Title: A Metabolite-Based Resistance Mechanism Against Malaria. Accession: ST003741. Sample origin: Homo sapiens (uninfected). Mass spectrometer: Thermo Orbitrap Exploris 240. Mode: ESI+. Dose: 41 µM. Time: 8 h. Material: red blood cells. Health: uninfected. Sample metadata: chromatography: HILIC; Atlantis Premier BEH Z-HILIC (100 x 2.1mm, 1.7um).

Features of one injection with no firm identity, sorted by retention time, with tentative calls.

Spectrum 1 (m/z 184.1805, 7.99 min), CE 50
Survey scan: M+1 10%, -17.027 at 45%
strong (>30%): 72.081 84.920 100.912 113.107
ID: C10H22N3+; most likely C10H21N3 as [M+H]+. No structure assigned.
Assigned peaks: 113.107: C6H13N2+ | 72.081: C4H10N+

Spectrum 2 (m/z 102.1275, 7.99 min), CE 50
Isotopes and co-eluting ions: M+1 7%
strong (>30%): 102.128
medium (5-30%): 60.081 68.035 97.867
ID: Composition C6H16N+; not identified further.

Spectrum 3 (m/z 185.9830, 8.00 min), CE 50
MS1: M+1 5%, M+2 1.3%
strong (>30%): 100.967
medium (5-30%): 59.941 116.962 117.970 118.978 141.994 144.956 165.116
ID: Reads as inorganic or metal-containing ion.

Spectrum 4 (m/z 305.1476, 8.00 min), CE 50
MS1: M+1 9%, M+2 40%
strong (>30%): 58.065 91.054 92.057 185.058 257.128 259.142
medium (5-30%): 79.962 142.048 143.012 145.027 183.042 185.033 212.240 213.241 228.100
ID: Neutral losses: CH2O2 to 259.142.

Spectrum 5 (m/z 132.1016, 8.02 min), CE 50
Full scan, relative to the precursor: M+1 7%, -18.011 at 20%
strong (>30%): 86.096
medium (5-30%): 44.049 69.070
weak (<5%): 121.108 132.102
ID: [M+H]+ of C6H13NO2; probably Leucine, CC(C)CC(N)C(=O)O or a near isomer.
Possible structures for C6H13NO2 [M+H]+ (probability): Leucine, CC(C)CC(N)C(=O)O: 0.82 | something else: 0.18
Assigned peaks: 132.102: C6H14NO2+ precursor | 86.096: C5H12N+ | 69.070: C5H9+ | 44.049: C2H6N+

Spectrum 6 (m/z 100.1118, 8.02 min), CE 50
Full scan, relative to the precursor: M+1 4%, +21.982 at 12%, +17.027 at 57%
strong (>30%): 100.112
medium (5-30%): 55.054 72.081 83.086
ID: C6H14N+; most likely C6H13N as [M+H]+. No structure assigned.
Possible structures for C6H13N [M+H]+ (probability): Cyclohexylamine, NC1CCCCC1: 0.12 | 2,2,3,3-tetramethylaziridine, CC1(C)NC1(C)C: 0.04 | something else: 0.84
Assigned peaks: 100.112: C6H14N+ precursor | 83.086: C6H11+ | 72.081: C4H10N+ | 55.054: C4H7+

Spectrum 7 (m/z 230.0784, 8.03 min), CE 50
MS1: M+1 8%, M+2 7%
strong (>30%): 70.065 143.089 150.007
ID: Composition C8H17KNO4+; not identified further. This ion alone may not settle the call.
Assigned peaks: 70.065: C4H8N+

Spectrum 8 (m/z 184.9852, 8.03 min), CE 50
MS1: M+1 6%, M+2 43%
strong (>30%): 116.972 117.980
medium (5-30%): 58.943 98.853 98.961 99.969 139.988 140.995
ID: Reads as inorganic or metal-containing ion.

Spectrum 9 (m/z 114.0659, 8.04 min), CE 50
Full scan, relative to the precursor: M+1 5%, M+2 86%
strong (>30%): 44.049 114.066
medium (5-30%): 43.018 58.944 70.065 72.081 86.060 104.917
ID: [M+H]+ of C4H7N3O, probably Creatinine, CN1CC(=O)NC1=N. Class: Carboxylic acids and derivatives.
Possible structures for C4H7N3O [M+H]+ (probability): Creatinine, CN1CC(=O)NC1=N: 0.86 | something else: 0.14
Assigned peaks: 114.066: C4H8N3O+ precursor | 44.049: C2H6N+ | 43.018: C2H3O+

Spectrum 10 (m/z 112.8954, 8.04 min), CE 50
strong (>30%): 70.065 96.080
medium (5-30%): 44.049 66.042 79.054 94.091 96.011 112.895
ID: Not annotated. The spectrum may be mixed.

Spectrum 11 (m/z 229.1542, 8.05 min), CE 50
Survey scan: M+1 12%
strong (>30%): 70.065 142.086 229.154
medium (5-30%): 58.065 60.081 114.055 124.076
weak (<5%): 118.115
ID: [M]+ of C11H21N2O3, probably Tmap, CC(C(=O)N1CCCC1C(=O)[O-])[N+](C)(C)C.
Possible structures for C11H20N2O3 [M]+ (probability): Tmap, CC(C(=O)N1CCCC1C(=O)[O-])[N+](C)(C)C: 0.70 | something else: 0.30
Assigned peaks: 229.154: C11H21N2O3+ precursor | 142.086: C7H12NO2+ | 124.076: C7H10NO+ | 114.055: C5H8NO2+ | 70.065: C4H8N+ pyrrolinium (proline/pyrrolidine immonium) | 60.081: C3H10N+ protonated trimethylamine | 58.065: C3H8N+

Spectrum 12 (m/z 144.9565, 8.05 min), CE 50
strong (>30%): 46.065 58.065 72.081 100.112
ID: Reads as inorganic or metal-containing ion. A better scan would help confirm this. The spectrum may be mixed.

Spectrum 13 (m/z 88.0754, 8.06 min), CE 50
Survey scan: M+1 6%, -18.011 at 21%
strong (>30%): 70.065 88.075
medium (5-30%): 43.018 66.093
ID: C4H10NO+; most likely C4H9NO as [M+H]+. No structure assigned.
Possible structures for C4H9NO [M+H]+ (probability): 2-(1-Aziridinyl)ethanol, OCCN1CC1: 0.17 | 3-aminobut-3-en-2-ol, C=C(N)C(C)O: 0.05 | something else: 0.78
Assigned peaks: 88.075: C4H10NO+ precursor | 70.065: C4H8N+ | 43.018: C2H3O+

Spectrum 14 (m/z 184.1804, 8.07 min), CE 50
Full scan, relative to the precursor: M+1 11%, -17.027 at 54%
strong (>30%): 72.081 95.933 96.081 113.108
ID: C10H22N3+; most likely C10H21N3 as [M+H]+. No structure assigned.
Possible structures for C10H21N3 [M+H]+ (probability): N'-(3,4,5,6-tetrahydro-2H-azepin-7-yl)butane-1,4-diamine, NCCCCNC1=NCCCCC1: 0.12 | something else: 0.88
Assigned peaks: 113.108: C6H13N2+ | 96.081: C6H10N+ | 72.081: C4H10N+

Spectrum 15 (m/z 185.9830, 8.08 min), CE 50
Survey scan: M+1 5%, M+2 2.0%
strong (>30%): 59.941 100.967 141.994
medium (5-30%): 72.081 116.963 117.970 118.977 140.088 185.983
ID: Reads as inorganic or metal-containing ion.
